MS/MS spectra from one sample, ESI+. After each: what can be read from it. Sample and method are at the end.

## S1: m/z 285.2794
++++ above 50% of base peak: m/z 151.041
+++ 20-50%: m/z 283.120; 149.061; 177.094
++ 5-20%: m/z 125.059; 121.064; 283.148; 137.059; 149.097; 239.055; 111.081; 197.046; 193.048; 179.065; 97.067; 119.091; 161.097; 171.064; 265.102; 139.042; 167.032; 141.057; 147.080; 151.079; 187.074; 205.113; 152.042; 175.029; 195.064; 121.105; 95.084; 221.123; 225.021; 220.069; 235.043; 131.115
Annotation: Tentative composition C18H37O2+. A better scan would help confirm this. Much of the strong signal is not assigned to this ion. Retention time: 2.1 min.

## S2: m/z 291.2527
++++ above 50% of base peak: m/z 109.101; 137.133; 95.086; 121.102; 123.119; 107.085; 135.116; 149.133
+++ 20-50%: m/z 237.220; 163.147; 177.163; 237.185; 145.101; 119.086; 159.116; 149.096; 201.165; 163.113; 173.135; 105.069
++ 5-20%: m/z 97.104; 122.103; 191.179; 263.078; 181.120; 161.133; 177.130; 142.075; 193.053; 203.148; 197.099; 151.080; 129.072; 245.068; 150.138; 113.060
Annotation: C16H35O4+; most likely C16H34O4 as [M+H]+. No structure assigned. Retention time: 3.4 min.

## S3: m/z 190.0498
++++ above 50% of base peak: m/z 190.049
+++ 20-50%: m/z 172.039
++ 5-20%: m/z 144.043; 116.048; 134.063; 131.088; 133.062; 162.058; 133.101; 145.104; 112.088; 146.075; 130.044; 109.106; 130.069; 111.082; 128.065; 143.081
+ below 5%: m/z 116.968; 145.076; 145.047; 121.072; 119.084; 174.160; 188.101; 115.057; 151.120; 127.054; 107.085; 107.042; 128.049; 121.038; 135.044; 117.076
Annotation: The ion is C10H8NO3+. Retention time: 3.0 min.

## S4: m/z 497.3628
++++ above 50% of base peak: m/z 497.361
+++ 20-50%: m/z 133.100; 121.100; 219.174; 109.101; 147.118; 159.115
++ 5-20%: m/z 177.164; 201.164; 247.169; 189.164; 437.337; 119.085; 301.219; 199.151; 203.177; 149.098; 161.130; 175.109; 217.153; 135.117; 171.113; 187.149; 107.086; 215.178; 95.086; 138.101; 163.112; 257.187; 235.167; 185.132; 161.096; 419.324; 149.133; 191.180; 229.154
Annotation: The ion is C32H49O4+. Retention time: 7.3 min.

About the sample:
Sample origin: Atta texana
Instrument: maXis
This injection: setting: fungus garden layer D; extract: dichloromethane-methanol (2:1); material: fungus garden; method: C18 reversed phase LC, maXis Q-TOF, ESI positive
Dataset: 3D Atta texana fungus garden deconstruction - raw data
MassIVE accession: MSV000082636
